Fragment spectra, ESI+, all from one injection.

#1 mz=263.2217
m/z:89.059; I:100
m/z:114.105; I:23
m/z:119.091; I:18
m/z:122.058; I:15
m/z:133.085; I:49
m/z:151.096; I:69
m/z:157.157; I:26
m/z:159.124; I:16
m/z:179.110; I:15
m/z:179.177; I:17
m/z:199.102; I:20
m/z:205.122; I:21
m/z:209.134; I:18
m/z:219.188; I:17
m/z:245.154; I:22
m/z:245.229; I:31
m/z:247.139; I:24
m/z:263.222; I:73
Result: Tentative composition C14H31O4+. Eluted at 5.5 min.

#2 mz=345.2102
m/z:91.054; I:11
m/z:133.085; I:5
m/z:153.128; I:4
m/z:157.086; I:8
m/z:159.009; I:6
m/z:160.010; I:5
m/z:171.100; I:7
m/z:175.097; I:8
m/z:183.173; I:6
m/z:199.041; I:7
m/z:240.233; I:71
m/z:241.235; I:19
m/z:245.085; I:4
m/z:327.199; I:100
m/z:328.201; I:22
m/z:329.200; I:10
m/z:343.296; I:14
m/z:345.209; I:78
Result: Neutral losses: H2O to 327.199. Low-mass fragments fit 157.086 C8H13O3+, 91.054 C7H7+. Eluted at 5.4 min.

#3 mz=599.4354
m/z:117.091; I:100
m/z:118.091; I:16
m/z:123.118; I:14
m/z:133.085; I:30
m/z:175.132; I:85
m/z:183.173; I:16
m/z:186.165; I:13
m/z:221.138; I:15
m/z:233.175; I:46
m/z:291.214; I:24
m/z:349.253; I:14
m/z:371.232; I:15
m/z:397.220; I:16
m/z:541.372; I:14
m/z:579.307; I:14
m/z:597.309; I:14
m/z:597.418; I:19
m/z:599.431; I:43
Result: [M+H]+ of C30H62O11; best candidate, uncertain: PPG (10), CC(O)COC(C)COC(C)COC(C)COC(C)COC(C)COC(C)COC(C)COC(C)COC(C)CO. Eluted at 5.4 min.

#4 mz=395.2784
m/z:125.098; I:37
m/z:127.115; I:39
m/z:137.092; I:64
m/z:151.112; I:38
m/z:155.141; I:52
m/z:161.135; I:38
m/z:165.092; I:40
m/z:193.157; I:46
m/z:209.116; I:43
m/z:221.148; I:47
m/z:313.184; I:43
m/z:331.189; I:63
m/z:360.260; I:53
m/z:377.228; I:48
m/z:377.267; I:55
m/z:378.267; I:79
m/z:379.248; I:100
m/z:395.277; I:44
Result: Ion formula C23H39O5+; adduct and structure open. A better scan would help confirm this. Much of the strong signal is not assigned to this ion. Eluted at 5.0 min.

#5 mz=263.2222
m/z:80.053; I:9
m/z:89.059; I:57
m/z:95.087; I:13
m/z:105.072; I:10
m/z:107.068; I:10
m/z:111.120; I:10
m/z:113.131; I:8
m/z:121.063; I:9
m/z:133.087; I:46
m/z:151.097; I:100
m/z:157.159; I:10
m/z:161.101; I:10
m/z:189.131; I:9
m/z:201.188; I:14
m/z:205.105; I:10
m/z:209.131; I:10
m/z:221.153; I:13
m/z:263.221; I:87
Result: Ion C14H31O4+, likely [M+H]+ of C14H30O4; structure open. Likely class: Organooxygen compounds. Estimated probability 0.86. Eluted at 5.4 min.
Fragment ions: 151.097 C6H15O4+; 157.159 C10H21O+; 263.221 C14H31O4+ (precursor)
Ranked candidates for C14H30O4 [M+H]+: 2-[2-(2-octoxyethoxy)ethoxy]ethanol, CCCCCCCCOCCOCCOCCO (0.38); 2-[2-[2-(2-ethylhexoxy)ethoxy]ethoxy]ethanol, CCCCC(CC)COCCOCCOCCO (0.05); 2-[2-[2-(2-methylheptoxy)ethoxy]ethoxy]ethanol, CCCCCC(C)COCCOCCOCCO (0.04); not listed (0.53)

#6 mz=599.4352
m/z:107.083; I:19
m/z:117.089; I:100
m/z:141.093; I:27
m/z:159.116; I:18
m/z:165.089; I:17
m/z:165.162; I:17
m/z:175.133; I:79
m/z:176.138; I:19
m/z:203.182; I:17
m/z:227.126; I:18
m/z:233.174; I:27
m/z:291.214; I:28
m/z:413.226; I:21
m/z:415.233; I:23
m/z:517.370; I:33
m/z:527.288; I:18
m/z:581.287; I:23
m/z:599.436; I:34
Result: Ion formula C30H63O11+; adduct and structure open. A better scan would help confirm this. Much of the strong signal is not assigned to this ion. Eluted at 5.4 min.

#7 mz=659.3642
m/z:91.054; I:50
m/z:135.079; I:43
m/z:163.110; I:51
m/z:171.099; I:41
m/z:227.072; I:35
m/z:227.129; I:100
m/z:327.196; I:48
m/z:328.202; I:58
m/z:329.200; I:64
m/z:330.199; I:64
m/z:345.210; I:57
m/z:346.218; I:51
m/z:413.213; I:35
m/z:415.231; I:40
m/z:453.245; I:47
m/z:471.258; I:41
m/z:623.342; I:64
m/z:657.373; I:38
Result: Tentative composition C33H55O13+. A better scan would help confirm this. Eluted at 5.4 min.

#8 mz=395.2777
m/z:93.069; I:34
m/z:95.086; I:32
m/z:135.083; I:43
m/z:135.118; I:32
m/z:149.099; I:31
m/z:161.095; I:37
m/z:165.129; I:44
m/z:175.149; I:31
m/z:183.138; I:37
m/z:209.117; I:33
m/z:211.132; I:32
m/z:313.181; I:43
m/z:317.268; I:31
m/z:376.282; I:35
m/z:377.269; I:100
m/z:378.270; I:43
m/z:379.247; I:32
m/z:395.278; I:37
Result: Ion formula C23H39O5+; adduct and structure open. A better scan would help confirm this. Eluted at 5.0 min.

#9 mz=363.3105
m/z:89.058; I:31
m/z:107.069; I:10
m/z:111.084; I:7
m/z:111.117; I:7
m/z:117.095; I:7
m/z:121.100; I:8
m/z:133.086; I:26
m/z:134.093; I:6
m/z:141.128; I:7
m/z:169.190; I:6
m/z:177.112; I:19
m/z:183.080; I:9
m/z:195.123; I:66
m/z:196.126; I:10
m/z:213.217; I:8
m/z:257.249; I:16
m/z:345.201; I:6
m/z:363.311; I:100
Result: Tentatively 3,6,9,12-Tetraoxatetracosan-1-ol, CCCCCCCCCCCCOCCOCCOCCOCCO or a related isomer (C20H42O5, [M+H]+). Likely class: Organooxygen compounds. Estimated probability 0.67. Eluted at 5.4 min.
Fragment ions: 111.117 C8H15+; 141.128 C9H17O+; 195.123 C8H19O5+; 257.249 C16H33O2+; 363.311 C20H43O5+ (precursor)
Ranked candidates for C20H42O5 [M+H]+: 3,6,9,12-Tetraoxatetracosan-1-ol, CCCCCCCCCCCCOCCOCCOCCOCCO (0.32); 2-[2-[2-[2-(4-methylundecoxy)ethoxy]ethoxy]ethoxy]ethanol, CCCCCCCC(C)CCCOCCOCCOCCOCCO (0.04); 2-[2-[2-[2-(2-methylundecoxy)ethoxy]ethoxy]ethoxy]ethanol, CCCCCCCCCC(C)COCCOCCOCCOCCO (0.04); 2-[2-[2-[2-(3-methylundecoxy)ethoxy]ethoxy]ethoxy]ethanol, CCCCCCCCC(C)CCOCCOCCOCCOCCO (0.04); not listed (0.56)

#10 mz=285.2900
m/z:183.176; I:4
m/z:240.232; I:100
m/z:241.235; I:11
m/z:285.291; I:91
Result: Ion C17H37N2O+, likely [M+H]+ of C17H36N2O; structure open. Estimated probability 0.84. Eluted at 5.6 min.
Fragment ions: 240.232 C15H30NO+ (loss of C2H7N); 285.291 C17H37N2O+ (precursor)
Ranked candidates for C17H36N2O [M+H]+: N-[3-(Dimethylamino)propyl]dodecanamide, CCCCCCCCCCCC(=O)NCCCN(C)C (0.31); N-[2-(dimethylamino)ethyl]tridecanamide, CCCCCCCCCCCCC(=O)NCCN(C)C (0.08); N-[3-(ethylamino)propyl]dodecanamide, CCCCCCCCCCCC(=O)NCCCNCC (0.04); not listed (0.57)

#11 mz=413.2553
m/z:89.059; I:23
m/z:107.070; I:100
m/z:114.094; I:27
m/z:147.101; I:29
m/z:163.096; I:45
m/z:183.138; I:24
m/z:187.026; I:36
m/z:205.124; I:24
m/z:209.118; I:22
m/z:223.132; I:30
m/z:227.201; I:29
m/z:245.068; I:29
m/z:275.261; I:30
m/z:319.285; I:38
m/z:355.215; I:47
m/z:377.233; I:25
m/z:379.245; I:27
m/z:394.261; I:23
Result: Neutral losses: 2 H2O to 377.233. Low-mass fragments fit 107.070 C4H11O3+, 89.059 C4H9O2+. Commonly read as 89.059 (polyethylene glycol unit), though other structures fit. Eluted at 5.2 min.

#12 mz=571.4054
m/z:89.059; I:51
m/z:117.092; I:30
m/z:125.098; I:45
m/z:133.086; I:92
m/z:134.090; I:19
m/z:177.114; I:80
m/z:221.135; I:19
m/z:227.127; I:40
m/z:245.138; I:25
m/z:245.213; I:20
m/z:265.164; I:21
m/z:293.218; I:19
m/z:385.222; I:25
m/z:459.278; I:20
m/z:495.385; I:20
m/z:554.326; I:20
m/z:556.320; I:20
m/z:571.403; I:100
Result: Tentative composition C28H59O11+. A better scan would help confirm this. Eluted at 5.6 min.

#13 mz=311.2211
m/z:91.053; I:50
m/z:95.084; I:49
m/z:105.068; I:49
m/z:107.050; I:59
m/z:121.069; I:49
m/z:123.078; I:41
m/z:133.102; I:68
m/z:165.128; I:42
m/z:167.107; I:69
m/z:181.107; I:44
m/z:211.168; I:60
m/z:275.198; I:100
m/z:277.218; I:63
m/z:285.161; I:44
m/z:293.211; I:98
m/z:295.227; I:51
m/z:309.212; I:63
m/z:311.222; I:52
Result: Ion formula C18H31O4+; adduct and structure open. A better scan would help confirm this. Eluted at 5.3 min.

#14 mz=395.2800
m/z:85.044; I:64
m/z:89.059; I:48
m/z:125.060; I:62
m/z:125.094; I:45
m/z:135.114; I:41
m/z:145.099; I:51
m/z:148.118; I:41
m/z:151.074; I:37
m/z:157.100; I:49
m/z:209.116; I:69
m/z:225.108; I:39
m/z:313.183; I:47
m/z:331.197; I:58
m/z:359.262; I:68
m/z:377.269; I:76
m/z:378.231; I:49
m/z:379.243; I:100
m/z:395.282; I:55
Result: Tentative composition C23H39O5+. Much of the strong signal is not assigned to this ion. Eluted at 5.0 min.

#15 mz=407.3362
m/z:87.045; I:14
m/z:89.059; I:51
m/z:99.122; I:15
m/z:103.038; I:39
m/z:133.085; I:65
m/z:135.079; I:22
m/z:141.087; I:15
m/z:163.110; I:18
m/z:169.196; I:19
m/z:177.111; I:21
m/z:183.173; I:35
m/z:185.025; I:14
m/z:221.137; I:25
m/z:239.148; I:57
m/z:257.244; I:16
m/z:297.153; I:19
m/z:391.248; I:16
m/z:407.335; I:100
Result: Low-mass fragments fit 169.196 C12H25+, 89.059 C4H9O2+, 87.045 C4H7O2+. Commonly read as 89.059 (polyethylene glycol unit), though other structures fit. Eluted at 5.6 min.

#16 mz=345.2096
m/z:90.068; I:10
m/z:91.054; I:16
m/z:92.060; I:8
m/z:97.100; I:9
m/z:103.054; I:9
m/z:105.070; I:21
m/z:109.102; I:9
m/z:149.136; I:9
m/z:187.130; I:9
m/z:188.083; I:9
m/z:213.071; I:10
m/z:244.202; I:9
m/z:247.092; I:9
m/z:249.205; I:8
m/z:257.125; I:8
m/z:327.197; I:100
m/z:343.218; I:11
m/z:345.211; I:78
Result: Tentative composition C18H33O4S+. Another ion of the same compound would help confirm this. Estimated probability 0.86. Eluted at 5.2 min.
Fragment ions: 91.054 C7H7+; 103.054 C8H7+; 105.070 C8H9+; 109.102 C8H13+; 249.205 C13H29O4+ (loss of C5H4S); 327.197 C18H31O3S+ (loss of H2O); 345.211 C18H33O4S+ (precursor)

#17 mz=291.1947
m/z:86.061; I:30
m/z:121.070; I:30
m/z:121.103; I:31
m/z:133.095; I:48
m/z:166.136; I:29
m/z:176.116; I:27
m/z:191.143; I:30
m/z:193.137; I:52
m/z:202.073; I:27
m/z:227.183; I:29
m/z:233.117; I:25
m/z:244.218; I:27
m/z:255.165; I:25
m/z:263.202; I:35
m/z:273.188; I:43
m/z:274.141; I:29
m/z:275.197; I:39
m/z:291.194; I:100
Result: Ion formula C18H27O3+; adduct and structure open. A better scan would help confirm this. Much of the strong signal is not assigned to this ion. Eluted at 5.1 min.

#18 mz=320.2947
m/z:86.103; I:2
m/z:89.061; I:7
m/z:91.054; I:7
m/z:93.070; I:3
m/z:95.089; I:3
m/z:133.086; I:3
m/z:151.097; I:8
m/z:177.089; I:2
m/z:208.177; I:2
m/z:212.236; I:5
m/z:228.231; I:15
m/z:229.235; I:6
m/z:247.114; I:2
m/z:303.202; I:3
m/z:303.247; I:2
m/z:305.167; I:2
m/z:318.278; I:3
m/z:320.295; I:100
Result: Tentative composition C21H38NO+. Eluted at 5.4 min.

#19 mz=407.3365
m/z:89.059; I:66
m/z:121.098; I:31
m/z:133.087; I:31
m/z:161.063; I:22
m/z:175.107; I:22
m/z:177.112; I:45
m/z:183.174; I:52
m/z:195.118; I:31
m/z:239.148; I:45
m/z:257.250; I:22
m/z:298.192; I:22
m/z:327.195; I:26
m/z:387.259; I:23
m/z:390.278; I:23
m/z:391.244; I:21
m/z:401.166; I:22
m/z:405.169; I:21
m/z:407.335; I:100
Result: Tentative composition C22H47O6+. Much of the strong signal is not assigned to this ion. Eluted at 5.6 min.

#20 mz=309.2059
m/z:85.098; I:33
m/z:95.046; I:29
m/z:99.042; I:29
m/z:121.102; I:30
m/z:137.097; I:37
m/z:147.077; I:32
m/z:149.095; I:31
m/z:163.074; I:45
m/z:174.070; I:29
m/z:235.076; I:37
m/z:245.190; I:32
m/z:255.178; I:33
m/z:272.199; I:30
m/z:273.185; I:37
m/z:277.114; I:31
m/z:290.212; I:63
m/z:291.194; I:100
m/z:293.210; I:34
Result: Ion formula C18H29O4+; adduct and structure open. Eluted at 5.1 min.

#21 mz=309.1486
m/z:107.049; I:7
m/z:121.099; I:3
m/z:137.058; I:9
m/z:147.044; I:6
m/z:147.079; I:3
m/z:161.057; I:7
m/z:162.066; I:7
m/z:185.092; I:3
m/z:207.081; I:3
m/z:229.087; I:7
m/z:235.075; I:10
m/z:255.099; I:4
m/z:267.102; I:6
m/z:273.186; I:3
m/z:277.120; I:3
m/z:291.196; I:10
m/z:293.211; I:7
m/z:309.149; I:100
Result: Tentative composition C20H21O3+. A better scan would help confirm this. Eluted at 5.1 min.

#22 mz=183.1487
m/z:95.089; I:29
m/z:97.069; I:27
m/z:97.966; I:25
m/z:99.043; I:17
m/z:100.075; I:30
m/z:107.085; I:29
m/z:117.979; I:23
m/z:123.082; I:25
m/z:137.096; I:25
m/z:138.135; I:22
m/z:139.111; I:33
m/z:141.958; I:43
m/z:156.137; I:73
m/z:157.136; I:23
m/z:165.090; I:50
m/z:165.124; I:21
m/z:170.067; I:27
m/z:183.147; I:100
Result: Neutral losses: HCN to 156.137. Low-mass fragments fit 107.085 C8H11+. Eluted at 5.0 min.

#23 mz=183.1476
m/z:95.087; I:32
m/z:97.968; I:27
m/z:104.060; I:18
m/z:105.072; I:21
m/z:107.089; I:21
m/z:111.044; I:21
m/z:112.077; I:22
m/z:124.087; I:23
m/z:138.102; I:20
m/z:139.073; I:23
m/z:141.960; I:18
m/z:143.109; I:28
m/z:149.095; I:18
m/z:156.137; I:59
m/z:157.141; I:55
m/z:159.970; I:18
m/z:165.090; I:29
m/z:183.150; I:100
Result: Neutral losses: HCN to 156.137. Low-mass fragments fit 138.102 C7H12N3+. Eluted at 5.1 min.

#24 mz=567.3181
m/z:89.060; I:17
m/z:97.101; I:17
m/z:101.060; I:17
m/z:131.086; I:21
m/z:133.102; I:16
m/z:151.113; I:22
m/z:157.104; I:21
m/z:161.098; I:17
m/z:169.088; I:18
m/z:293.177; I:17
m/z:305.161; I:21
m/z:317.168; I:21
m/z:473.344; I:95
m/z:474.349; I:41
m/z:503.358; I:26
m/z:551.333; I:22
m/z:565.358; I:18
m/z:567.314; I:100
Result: Low-mass fragments fit 151.113 C10H15O+, 133.102 C10H13+, 131.086 C10H11+, 97.101 C7H13+, 89.060 C4H9O2+. Commonly read as 89.060 (polyethylene glycol unit), though other structures fit. Eluted at 5.4 min.

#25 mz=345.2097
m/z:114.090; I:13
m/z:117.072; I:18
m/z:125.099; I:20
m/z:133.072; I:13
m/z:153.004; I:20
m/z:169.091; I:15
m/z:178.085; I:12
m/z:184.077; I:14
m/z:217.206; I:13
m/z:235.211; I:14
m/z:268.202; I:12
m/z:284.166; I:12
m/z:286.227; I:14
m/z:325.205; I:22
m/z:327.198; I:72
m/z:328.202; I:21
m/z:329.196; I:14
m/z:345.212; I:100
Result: Tentative composition C18H33O4S+. Another ion of the same compound would help confirm this. Eluted at 5.2 min.

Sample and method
Listed for the study as a whole: Homo sapiens, environmental samples
Mass spectrometer: maXis
Study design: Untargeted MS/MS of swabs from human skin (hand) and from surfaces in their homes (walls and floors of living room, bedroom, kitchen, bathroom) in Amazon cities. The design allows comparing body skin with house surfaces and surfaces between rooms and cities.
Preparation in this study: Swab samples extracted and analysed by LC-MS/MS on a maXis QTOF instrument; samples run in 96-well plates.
Material: house wall surface
Study: Amazon skin and environmental samples
